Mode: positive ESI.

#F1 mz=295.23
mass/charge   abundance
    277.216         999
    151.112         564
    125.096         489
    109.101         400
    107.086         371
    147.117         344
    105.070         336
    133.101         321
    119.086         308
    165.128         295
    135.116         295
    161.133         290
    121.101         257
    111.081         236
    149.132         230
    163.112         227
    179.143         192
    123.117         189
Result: Not annotated. tR 6.8 min.

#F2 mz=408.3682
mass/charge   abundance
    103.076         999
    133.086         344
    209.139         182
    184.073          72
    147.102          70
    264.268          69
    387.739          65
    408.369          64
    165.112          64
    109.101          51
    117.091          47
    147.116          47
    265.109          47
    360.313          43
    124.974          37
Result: Fragments with one fitting formula: 147.102 C7H15O3+, 133.086 C6H13O3+, 109.101 C8H13+, 103.076 C5H11O2+. tR 6.8 min.

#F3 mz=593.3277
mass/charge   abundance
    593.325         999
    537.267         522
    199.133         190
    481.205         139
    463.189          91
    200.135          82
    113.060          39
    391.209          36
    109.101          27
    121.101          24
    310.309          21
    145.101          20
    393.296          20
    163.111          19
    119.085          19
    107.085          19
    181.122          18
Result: Fragments with one fitting formula: 113.060 C6H9O2+, 109.101 C8H13+. tR 7.2 min.

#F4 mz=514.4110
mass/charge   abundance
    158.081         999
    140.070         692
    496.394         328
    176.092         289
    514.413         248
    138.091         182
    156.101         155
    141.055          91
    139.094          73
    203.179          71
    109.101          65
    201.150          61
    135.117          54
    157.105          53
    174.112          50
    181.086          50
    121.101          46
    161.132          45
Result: Fragments with one fitting formula: 158.081 C7H12NO3+, 141.055 C7H9O3+, 140.070 C7H10NO2+, 135.117 C10H15+, 109.101 C8H13+. tR 7.3 min.

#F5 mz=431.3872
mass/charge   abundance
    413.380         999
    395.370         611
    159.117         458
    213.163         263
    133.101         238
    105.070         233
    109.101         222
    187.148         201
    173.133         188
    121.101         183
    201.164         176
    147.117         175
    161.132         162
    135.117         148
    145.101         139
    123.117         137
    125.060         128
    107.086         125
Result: Fragments with one fitting formula: 173.133 C13H17+, 161.132 C12H17+, 159.117 C12H15+, 147.117 C11H15+, 145.101 C11H13+, 135.117 C10H15+, 133.101 C10H13+, 125.060 C7H9O2+, 123.117 C9H15+, 121.101 C9H13+, 109.101 C8H13+, 107.086 C8H11+, 105.070 C8H9+. tR 7.3 min.

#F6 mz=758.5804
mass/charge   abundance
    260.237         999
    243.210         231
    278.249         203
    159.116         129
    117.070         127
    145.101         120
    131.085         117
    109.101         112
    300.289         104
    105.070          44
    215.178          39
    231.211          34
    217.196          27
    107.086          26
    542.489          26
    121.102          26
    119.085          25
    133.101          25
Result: Fragments with one fitting formula: 159.116 C12H15+, 145.101 C11H13+, 131.085 C10H11+, 117.070 C9H9+, 109.101 C8H13+. tR 7.4 min.

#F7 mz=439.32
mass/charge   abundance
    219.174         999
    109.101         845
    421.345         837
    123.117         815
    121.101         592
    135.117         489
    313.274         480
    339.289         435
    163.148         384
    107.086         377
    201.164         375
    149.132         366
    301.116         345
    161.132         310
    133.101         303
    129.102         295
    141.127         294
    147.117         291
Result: Fragments with one fitting formula: 163.148 C12H19+, 161.132 C12H17+, 149.132 C11H17+, 147.117 C11H15+, 135.117 C10H15+, 133.101 C10H13+, 129.102 C6H13N2O+, 123.117 C9H15+, 121.101 C9H13+, 109.101 C8H13+, 107.086 C8H11+. tR 7.4 min.

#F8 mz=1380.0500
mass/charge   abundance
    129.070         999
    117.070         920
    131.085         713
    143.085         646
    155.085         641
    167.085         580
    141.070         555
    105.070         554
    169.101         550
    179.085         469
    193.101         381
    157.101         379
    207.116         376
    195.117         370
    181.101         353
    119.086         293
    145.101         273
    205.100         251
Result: Fragments with one fitting formula: 169.101 C13H13+, 157.101 C12H13+, 155.085 C12H11+, 145.101 C11H13+, 143.085 C11H11+, 141.070 C11H9+, 131.085 C10H11+, 129.070 C10H9+, 119.086 C9H11+, 117.070 C9H9+, 105.070 C8H9+. tR 7.6 min.

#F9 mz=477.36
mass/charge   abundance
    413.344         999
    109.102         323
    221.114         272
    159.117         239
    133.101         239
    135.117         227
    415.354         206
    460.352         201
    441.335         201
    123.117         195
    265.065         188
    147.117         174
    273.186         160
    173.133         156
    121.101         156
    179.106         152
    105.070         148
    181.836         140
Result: Fragments with one fitting formula: 173.133 C13H17+, 159.117 C12H15+, 147.117 C11H15+, 135.117 C10H15+, 133.101 C10H13+, 123.117 C9H15+, 121.101 C9H13+, 109.102 C8H13+, 105.070 C8H9+. tR 7.6 min.

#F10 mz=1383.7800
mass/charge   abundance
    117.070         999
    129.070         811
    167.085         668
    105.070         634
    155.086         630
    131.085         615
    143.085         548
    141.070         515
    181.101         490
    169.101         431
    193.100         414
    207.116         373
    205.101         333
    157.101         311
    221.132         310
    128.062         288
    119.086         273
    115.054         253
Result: Fragments with one fitting formula: 169.101 C13H13+, 157.101 C12H13+, 155.086 C12H11+, 143.085 C11H11+, 141.070 C11H9+, 131.085 C10H11+, 129.070 C10H9+, 119.086 C9H11+, 117.070 C9H9+, 115.054 C9H7+, 105.070 C8H9+. tR 7.6 min.

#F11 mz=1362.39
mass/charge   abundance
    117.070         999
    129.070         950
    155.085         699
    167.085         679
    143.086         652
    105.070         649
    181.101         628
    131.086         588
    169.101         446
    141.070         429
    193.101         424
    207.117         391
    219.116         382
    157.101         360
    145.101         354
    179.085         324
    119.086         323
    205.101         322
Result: Fragments with one fitting formula: 169.101 C13H13+, 157.101 C12H13+, 155.085 C12H11+, 145.101 C11H13+, 143.086 C11H11+, 141.070 C11H9+, 131.086 C10H11+, 129.070 C10H9+, 119.086 C9H11+, 117.070 C9H9+, 105.070 C8H9+. tR 7.6 min.

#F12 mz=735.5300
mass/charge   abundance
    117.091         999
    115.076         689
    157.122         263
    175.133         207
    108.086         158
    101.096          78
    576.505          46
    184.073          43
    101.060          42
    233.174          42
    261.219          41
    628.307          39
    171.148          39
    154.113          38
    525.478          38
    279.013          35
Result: Fragments with one fitting formula: 157.122 C9H17O2+, 117.091 C6H13O2+, 115.076 C6H11O2+, 101.096 C6H13O+. tR 7.6 min.

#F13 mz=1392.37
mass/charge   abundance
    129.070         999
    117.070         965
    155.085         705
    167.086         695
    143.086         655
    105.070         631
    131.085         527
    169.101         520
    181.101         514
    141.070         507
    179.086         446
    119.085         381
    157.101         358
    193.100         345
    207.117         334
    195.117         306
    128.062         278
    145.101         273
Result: Fragments with one fitting formula: 169.101 C13H13+, 157.101 C12H13+, 155.085 C12H11+, 145.101 C11H13+, 143.086 C11H11+, 141.070 C11H9+, 131.085 C10H11+, 129.070 C10H9+, 119.085 C9H11+, 117.070 C9H9+, 105.070 C8H9+. tR 7.6 min.

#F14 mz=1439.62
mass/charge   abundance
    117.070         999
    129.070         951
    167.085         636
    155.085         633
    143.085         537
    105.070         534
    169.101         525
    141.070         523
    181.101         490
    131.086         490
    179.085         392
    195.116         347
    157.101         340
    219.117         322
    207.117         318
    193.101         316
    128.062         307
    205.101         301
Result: Fragments with one fitting formula: 169.101 C13H13+, 157.101 C12H13+, 155.085 C12H11+, 143.085 C11H11+, 141.070 C11H9+, 131.086 C10H11+, 129.070 C10H9+, 117.070 C9H9+, 105.070 C8H9+. tR 7.6 min.

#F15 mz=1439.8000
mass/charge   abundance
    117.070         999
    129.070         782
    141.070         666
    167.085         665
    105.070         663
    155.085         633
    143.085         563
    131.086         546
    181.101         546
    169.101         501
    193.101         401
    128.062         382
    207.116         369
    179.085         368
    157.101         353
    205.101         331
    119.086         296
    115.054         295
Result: Fragments with one fitting formula: 169.101 C13H13+, 157.101 C12H13+, 155.085 C12H11+, 143.085 C11H11+, 141.070 C11H9+, 131.086 C10H11+, 129.070 C10H9+, 119.086 C9H11+, 117.070 C9H9+, 115.054 C9H7+, 105.070 C8H9+. tR 7.6 min.

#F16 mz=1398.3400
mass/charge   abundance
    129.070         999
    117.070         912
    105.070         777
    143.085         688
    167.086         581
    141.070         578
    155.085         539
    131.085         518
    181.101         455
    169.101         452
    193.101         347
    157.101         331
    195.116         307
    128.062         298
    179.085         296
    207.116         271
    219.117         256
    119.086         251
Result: Fragments with one fitting formula: 169.101 C13H13+, 157.101 C12H13+, 155.085 C12H11+, 143.085 C11H11+, 141.070 C11H9+, 131.085 C10H11+, 129.070 C10H9+, 119.086 C9H11+, 117.070 C9H9+, 105.070 C8H9+. tR 7.7 min.

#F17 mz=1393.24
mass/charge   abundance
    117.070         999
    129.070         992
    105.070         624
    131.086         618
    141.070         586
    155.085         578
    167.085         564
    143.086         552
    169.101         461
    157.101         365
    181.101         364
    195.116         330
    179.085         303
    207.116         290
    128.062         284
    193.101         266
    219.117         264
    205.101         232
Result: Fragments with one fitting formula: 169.101 C13H13+, 157.101 C12H13+, 155.085 C12H11+, 143.086 C11H11+, 141.070 C11H9+, 131.086 C10H11+, 129.070 C10H9+, 117.070 C9H9+, 105.070 C8H9+. tR 7.7 min.

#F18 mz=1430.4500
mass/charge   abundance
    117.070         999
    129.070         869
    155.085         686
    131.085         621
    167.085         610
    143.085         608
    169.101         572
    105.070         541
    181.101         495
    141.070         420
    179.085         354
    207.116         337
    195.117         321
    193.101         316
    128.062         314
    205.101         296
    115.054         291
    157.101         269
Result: Fragments with one fitting formula: 169.101 C13H13+, 157.101 C12H13+, 155.085 C12H11+, 143.085 C11H11+, 141.070 C11H9+, 131.085 C10H11+, 129.070 C10H9+, 117.070 C9H9+, 115.054 C9H7+, 105.070 C8H9+. tR 7.7 min.

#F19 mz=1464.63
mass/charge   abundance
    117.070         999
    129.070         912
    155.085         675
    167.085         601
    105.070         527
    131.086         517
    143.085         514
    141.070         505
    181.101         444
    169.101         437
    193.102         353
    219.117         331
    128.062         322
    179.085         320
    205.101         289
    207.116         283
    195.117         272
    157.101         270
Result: Fragments with one fitting formula: 169.101 C13H13+, 157.101 C12H13+, 155.085 C12H11+, 143.085 C11H11+, 141.070 C11H9+, 131.086 C10H11+, 129.070 C10H9+, 117.070 C9H9+, 105.070 C8H9+. tR 7.7 min.

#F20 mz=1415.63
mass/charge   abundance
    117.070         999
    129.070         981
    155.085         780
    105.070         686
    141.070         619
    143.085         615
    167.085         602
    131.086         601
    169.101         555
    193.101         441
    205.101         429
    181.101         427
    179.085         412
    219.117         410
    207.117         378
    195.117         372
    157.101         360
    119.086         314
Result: Fragments with one fitting formula: 169.101 C13H13+, 157.101 C12H13+, 155.085 C12H11+, 143.085 C11H11+, 141.070 C11H9+, 131.086 C10H11+, 129.070 C10H9+, 119.086 C9H11+, 117.070 C9H9+, 105.070 C8H9+. tR 7.7 min.

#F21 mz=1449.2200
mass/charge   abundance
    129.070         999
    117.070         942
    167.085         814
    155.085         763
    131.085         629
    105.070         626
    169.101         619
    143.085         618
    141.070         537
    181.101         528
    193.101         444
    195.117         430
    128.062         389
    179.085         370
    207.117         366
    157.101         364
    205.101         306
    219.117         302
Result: Fragments with one fitting formula: 169.101 C13H13+, 157.101 C12H13+, 155.085 C12H11+, 143.085 C11H11+, 141.070 C11H9+, 131.085 C10H11+, 129.070 C10H9+, 117.070 C9H9+, 105.070 C8H9+. tR 7.7 min.

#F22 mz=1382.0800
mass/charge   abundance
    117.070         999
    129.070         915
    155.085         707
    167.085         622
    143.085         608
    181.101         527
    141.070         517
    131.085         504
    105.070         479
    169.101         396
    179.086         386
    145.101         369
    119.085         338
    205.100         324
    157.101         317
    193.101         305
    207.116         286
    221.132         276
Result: Fragments with one fitting formula: 169.101 C13H13+, 157.101 C12H13+, 155.085 C12H11+, 145.101 C11H13+, 143.085 C11H11+, 141.070 C11H9+, 131.085 C10H11+, 129.070 C10H9+, 119.085 C9H11+, 117.070 C9H9+, 105.070 C8H9+. tR 7.7 min.

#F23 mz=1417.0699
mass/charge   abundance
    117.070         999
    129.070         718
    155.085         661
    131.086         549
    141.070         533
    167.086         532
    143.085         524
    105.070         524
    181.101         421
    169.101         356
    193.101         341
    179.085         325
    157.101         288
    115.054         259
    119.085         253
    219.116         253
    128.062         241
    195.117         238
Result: Fragments with one fitting formula: 169.101 C13H13+, 157.101 C12H13+, 155.085 C12H11+, 143.085 C11H11+, 141.070 C11H9+, 131.086 C10H11+, 129.070 C10H9+, 119.085 C9H11+, 117.070 C9H9+, 115.054 C9H7+, 105.070 C8H9+. tR 7.7 min.

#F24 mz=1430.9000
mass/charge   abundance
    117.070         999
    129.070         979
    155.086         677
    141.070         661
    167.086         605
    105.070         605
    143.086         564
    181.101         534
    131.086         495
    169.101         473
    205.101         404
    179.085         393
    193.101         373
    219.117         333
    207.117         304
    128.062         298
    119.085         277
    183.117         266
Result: Fragments with one fitting formula: 169.101 C13H13+, 155.086 C12H11+, 143.086 C11H11+, 141.070 C11H9+, 131.086 C10H11+, 129.070 C10H9+, 119.085 C9H11+, 117.070 C9H9+, 105.070 C8H9+. tR 7.7 min.

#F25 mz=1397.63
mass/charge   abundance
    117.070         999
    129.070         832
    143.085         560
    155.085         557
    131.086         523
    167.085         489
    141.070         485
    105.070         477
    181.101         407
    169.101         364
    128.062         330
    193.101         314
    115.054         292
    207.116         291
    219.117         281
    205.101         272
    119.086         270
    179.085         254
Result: Fragments with one fitting formula: 169.101 C13H13+, 155.085 C12H11+, 143.085 C11H11+, 141.070 C11H9+, 131.086 C10H11+, 129.070 C10H9+, 119.086 C9H11+, 117.070 C9H9+, 115.054 C9H7+, 105.070 C8H9+. tR 7.8 min.

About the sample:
Listed for the study as a whole: Homo sapiens, Felis catus
Acquired on: qExactive
Study design: Swab samples from skin, mouth, stool, fermented foods and household surfaces were collected from people who ferment foods at home, to study the chemical ecology of home food fermentation. Samples were analysed by untargeted LC-MS/MS within 48 hours of collection.
Extract: 70% methanol swab extract
Method: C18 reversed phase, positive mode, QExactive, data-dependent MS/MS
Project: Fermentation Festival Samples GNPS
MassIVE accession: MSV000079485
